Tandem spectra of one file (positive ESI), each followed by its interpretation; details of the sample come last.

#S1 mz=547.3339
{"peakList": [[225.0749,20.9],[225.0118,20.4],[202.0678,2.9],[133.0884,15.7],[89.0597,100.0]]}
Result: Likely dodecaethylene glycol, OCCOCCOCCOCCOCCOCCOCCOCCOCCOCCOCCOCCO (C24H50O13, [M+H]+). Likely class: Organooxygen compounds. Retention 12.5 min.
Possible structures for C24H50O13 [M+H]+ (probability): dodecaethylene glycol, OCCOCCOCCOCCOCCOCCOCCOCCOCCOCCOCCOCCO: 89%; not listed: 11%
Peak formulas, by exact mass: m/z 89.0597 C4H9O2+ from *CCOCCO; m/z 225.0749 C11H13O5+

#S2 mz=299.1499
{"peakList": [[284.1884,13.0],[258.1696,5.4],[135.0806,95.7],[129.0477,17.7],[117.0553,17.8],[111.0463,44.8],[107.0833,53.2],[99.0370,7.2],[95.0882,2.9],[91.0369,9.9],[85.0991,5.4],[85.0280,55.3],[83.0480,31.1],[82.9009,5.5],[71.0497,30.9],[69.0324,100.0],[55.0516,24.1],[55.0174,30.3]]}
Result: Ion formula probably C15H23O6+. Retention 12.8 min.
Peak formulas, by exact mass: m/z 55.0174 C3H3O+; m/z 69.0324 C4H5O+; m/z 71.0497 C4H7O+; m/z 83.0480 C5H7O+; m/z 85.0280 C4H5O2+; m/z 117.0553 C5H9O3+; m/z 135.0806 C9H11O+

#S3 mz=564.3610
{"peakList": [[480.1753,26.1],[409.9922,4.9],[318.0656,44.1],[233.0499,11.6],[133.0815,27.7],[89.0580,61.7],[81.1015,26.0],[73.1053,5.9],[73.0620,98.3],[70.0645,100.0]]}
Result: Ion formula probably C24H54NO13+. Much of the strong signal is not assigned to this ion. Retention 12.6 min.

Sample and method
Organism or sample type: Streptomyces sp.
Acquired on: 6530A Q-TOF LC/MS
Preparation in this study: Bacterial extracts at 300 ng/uL, 2 uL injection, reverse phase C18 LC, positive electrospray ionization on an Agilent 6530A Q-TOF.
Latitude and longitude as deposited: 18.06 N, 89.48 W
Dataset: Mexican Actinobacterial Isolates
Tags: Streptomyces, Nocardia, Natural products
